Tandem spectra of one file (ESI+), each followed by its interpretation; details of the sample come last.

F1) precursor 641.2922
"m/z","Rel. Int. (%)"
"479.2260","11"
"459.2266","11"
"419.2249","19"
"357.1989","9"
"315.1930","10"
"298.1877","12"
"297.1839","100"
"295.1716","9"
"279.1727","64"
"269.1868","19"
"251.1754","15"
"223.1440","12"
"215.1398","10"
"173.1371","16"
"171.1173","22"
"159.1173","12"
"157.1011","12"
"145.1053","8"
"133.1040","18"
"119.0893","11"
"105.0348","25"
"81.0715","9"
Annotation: Composition C35H45O11+; not identified further. A better scan would help confirm this. Confidence 0.95. tR 403 s.
Fragment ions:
157.1011 C12H13+
171.1173 C13H15+
279.1727 C20H23O+
297.1839 C20H25O2+
315.1930 C20H27O3+
419.2249 C20H35O9+
479.2260 C25H35O9+

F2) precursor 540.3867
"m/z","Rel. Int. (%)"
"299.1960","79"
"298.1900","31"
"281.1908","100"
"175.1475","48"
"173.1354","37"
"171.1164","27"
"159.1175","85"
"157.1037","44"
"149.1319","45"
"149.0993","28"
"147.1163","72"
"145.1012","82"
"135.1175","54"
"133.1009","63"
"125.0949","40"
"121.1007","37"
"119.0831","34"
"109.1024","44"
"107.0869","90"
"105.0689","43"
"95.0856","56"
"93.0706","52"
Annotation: Ion C30H54NO7+, likely [M+NH4]+ of C30H50O7; structure open. tR 404 s.

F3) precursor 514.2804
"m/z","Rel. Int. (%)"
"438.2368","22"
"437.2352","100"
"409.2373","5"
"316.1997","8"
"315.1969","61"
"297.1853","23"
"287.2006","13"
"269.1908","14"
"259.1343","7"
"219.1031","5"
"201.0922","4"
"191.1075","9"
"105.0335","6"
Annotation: Composition C29H40NO7+; not identified further. tR 404 s.

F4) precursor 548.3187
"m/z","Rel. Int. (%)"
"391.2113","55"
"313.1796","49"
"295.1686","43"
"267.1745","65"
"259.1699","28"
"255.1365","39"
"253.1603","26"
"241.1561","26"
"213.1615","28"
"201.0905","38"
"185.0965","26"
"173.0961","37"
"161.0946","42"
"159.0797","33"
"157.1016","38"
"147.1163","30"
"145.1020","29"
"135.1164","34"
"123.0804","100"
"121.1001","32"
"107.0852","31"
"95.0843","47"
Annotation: Tentative composition C30H46NO8+. Confidence 0.59. tR 405 s.
Fragment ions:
95.0843 C7H11+
107.0852 C8H11+
123.0804 C8H11O+
157.1016 C12H13+
159.0797 C11H11O+
173.0961 C12H13O+
185.0965 C13H13O+
201.0905 C13H13O2+
255.1365 C17H19O2+
259.1699 C17H23O2+
267.1745 C19H23O+
295.1686 C20H23O2+
313.1796 C20H25O3+
391.2113 C22H31O6+

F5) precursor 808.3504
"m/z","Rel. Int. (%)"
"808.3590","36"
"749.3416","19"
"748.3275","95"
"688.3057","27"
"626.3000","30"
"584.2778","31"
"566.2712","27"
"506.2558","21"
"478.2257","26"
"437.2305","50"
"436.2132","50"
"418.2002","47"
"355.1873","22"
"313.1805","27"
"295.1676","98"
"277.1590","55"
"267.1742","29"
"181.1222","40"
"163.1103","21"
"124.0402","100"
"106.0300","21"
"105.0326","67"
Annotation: Composition C43H54NO14+; not identified further. Confidence 0.98. tR 406 s.
Fragment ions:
105.0326 C7H5O+
163.1103 C11H15O+
181.1222 C11H17O2+
267.1742 C19H23O+
277.1590 C20H21O+
295.1676 C20H23O2+
313.1805 C20H25O3+
355.1873 C22H27O4+
418.2002 C26H28NO4+
436.2132 C26H30NO5+
437.2305 C27H33O5+
478.2257 C21H36NO11+
566.2712 C32H40NO8+
626.3000 C42H42O5+•
748.3275 C41H50NO12+
749.3416 C41H51NO12+•
808.3590 C43H54NO14+ precursor

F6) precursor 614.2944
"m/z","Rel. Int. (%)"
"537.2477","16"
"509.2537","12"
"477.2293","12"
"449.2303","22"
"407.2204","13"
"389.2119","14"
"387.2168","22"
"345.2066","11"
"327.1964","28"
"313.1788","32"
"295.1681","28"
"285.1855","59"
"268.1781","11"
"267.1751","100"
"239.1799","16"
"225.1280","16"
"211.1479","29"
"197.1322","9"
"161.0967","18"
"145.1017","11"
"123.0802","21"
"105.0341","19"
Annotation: Tentatively C=C1C(OC(C)=O)CC(=O)C(C)(C)C=CC(C)C(=O)C2(OC(C)=O)CC(C)C(OC(=O)c3ccccc3)C2C1OC(C)=O or a related isomer (C33H40O10, [M+NH4]+). Likely class: Prenol lipids. Confidence 0.51. tR 406 s.
Fragment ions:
105.0341 C7H5O+
123.0802 C8H11O+
197.1322 C15H17+
211.1479 C16H19+
225.1280 C16H17O+
239.1799 C18H23+
267.1751 C19H23O+
285.1855 C19H25O2+
295.1681 C20H23O2+
313.1788 C20H25O3+
327.1964 C21H27O3+
345.2066 C21H29O4+
387.2168 C23H31O5+
389.2119 C26H29O3+
407.2204 C26H31O4+
449.2303 C28H33O5+
477.2293 C32H31NO3+•
509.2537 C30H37O7+
537.2477 C31H37O8+

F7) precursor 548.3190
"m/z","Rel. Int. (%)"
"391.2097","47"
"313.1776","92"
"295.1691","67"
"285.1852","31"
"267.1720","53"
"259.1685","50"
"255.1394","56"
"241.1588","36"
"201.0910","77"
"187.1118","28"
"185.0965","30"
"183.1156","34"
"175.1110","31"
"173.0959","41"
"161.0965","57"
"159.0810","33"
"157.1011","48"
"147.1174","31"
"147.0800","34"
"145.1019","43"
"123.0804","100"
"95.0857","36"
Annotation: Tentative composition C30H46NO8+. Confidence 0.77. tR 410 s.
Fragment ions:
95.0857 C7H11+
123.0804 C8H11O+
147.0800 C10H11O+
157.1011 C12H13+
161.0965 C11H13O+
173.0959 C12H13O+
175.1110 C12H15O+
183.1156 C14H15+
185.0965 C13H13O+
187.1118 C13H15O+
201.0910 C13H13O2+
241.1588 C17H21O+
259.1685 C17H23O2+
267.1720 C19H23O+
285.1852 C19H25O2+
295.1691 C20H23O2+
313.1776 C20H25O3+
391.2097 C22H31O6+

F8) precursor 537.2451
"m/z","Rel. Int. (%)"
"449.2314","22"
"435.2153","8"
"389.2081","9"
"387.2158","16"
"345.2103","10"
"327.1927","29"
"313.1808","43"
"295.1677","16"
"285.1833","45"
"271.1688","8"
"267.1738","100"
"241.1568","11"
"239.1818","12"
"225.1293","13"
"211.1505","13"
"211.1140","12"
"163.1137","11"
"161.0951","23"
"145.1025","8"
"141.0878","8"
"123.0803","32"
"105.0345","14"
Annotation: Ion C31H37O8+, likely [M+H]+ of C31H36O8; structure open. Likely class: Prenol lipids. Confidence 0.79. tR 410 s.
Fragment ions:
123.0803 C8H11O+
161.0951 C11H13O+
241.1568 C17H21O+
267.1738 C19H23O+
271.1688 C18H23O2+
285.1833 C19H25O2+
295.1677 C20H23O2+
313.1808 C20H25O3+
327.1927 C21H27O3+
387.2158 C23H31O5+
389.2081 C26H29O3+
435.2153 C27H31O5+
449.2314 C28H33O5+

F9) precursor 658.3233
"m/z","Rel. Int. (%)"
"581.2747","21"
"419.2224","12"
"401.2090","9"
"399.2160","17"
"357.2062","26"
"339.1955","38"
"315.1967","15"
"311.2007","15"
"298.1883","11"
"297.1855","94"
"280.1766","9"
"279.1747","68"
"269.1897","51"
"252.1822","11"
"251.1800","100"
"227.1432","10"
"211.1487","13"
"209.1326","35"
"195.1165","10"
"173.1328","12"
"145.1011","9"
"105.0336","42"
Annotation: Fragments with one fitting formula: 173.1328 C13H17+. tR 411 s.

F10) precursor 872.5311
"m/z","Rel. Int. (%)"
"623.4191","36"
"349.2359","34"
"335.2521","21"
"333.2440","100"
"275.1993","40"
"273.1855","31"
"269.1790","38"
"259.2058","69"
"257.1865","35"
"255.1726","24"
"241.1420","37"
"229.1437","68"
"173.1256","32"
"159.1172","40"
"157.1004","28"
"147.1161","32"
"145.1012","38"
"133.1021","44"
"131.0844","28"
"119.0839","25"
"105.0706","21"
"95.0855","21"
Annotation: Fragments with one fitting formula: 157.1004 C12H13+, 131.0844 C10H11+, 95.0855 C7H11+. tR 412 s.

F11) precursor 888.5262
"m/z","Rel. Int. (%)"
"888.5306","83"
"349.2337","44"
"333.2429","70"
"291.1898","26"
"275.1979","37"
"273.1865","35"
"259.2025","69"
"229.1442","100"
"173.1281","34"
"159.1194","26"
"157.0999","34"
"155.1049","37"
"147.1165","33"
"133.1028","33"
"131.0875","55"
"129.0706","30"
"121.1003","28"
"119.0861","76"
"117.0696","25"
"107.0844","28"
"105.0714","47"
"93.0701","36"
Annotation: Fragments with one fitting formula: 157.0999 C12H13+, 119.0861 C9H11+, 117.0696 C9H9+, 107.0844 C8H11+, 93.0701 C7H9+. tR 414 s.

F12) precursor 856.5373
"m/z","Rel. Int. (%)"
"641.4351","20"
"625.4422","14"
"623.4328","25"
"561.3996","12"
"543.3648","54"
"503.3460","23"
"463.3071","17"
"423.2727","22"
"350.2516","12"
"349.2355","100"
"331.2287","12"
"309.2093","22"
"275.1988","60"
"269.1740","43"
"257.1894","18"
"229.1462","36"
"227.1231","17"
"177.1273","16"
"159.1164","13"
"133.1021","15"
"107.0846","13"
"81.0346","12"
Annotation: Fragments with one fitting formula: 107.0846 C8H11+. tR 415 s.

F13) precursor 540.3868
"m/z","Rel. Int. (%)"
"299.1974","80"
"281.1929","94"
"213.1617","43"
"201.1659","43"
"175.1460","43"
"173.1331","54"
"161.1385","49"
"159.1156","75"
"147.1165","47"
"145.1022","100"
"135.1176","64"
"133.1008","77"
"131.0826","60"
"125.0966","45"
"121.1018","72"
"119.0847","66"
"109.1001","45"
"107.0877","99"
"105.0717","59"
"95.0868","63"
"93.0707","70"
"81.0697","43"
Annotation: Tentative composition C30H54NO7+. A better scan would help confirm this. tR 419 s.

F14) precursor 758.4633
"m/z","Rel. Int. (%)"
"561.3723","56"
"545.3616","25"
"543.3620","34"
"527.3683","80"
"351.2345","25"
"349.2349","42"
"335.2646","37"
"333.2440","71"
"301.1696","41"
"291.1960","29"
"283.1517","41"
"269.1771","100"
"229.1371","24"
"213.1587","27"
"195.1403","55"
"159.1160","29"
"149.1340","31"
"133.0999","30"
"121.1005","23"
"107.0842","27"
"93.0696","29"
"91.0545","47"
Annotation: Fragments with one fitting formula: 93.0696 C7H9+, 91.0545 C7H7+. Possible markers: 91.0545 (benzyl or tropylium). tR 420 s.

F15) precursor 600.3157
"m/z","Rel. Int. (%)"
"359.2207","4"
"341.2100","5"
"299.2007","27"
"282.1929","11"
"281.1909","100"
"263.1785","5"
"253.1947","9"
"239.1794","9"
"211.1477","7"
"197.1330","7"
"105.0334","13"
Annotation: Ion C33H46NO9+, likely [M+NH4]+ of C33H42O9; structure open. A better scan would help confirm this. Confidence 0.90. tR 424 s.
Fragment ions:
105.0334 C7H5O+
197.1330 C15H17+
211.1477 C16H19+
239.1794 C18H23+
253.1947 C19H25+
263.1785 C20H23+
281.1909 C20H25O+
299.2007 C20H27O2+
341.2100 C22H29O3+
359.2207 C22H31O4+

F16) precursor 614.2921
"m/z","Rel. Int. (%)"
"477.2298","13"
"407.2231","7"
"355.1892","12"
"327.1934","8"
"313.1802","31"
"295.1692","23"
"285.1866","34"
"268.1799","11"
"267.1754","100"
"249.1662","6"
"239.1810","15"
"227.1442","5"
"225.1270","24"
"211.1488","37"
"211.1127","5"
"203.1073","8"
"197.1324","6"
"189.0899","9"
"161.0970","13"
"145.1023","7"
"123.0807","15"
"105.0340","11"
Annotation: Composition C33H44NO10+; not identified further. tR 437 s.

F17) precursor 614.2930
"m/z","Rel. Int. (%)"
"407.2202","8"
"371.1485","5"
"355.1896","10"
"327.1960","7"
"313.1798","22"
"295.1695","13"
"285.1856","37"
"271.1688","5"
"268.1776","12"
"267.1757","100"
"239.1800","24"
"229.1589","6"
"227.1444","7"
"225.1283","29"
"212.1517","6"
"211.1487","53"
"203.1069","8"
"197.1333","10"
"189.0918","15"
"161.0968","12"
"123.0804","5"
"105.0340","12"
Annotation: Composition C33H44NO10+; not identified further. Likely class: Prenol lipids. Confidence 1.00. tR 440 s.
Fragment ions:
105.0340 C7H5O+
123.0804 C8H11O+
203.1069 C13H15O2+
211.1487 C16H19+
229.1589 C16H21O+
239.1800 C18H23+
271.1688 C18H23O2+
285.1856 C19H25O2+
295.1695 C20H23O2+
313.1798 C20H25O3+
327.1960 C21H27O3+
355.1896 C22H27O4+
371.1485 C21H23O6+
407.2202 C26H31O4+

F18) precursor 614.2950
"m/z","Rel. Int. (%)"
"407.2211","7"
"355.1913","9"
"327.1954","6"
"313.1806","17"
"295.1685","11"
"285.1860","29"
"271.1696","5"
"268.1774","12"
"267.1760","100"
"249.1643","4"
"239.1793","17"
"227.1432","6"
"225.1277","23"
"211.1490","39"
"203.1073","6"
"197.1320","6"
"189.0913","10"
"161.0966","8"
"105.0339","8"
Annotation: Composition C33H44NO10+; not identified further. tR 441 s.

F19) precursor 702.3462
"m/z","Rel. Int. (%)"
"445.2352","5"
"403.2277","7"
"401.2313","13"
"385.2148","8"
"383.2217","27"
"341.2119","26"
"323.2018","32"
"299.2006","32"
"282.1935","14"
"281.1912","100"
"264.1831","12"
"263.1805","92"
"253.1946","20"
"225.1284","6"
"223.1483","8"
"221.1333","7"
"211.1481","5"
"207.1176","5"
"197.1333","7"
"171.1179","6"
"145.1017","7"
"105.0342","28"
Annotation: Composition C37H52NO12+; not identified further. A better scan would help confirm this. tR 441 s.

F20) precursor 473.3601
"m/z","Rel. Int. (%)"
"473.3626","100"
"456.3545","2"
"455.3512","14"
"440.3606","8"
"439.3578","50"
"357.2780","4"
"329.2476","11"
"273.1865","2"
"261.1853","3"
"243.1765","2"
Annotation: Composition C30H49O4+; not identified further. tR 442 s.

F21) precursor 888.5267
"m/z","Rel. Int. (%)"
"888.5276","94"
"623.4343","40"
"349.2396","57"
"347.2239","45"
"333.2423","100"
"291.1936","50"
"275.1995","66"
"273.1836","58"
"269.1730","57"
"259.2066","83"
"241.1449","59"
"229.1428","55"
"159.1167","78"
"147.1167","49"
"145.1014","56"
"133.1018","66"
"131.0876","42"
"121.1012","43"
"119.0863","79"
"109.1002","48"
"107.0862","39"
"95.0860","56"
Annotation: Fragments with one fitting formula: 109.1002 C8H13+, 107.0862 C8H11+, 95.0860 C7H11+. tR 444 s.

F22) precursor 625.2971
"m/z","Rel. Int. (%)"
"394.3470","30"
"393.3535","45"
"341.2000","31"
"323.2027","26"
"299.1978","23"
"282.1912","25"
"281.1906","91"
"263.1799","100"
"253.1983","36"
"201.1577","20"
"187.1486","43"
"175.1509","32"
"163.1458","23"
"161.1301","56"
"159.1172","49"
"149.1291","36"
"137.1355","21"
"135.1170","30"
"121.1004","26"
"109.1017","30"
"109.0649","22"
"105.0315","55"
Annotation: Tentative formulas, best first: C30H50NaO10S+ (score 0.12, explains 92%). Fragments with one fitting formula: 109.1017 C8H13+, 109.0649 C7H9O+. tR 446 s.

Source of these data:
Source given for the study: eudicotyledons
Instrument: Maxis II q-TOF
Preparation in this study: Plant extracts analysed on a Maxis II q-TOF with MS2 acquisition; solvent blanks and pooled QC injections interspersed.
Dataset: Various plant parts
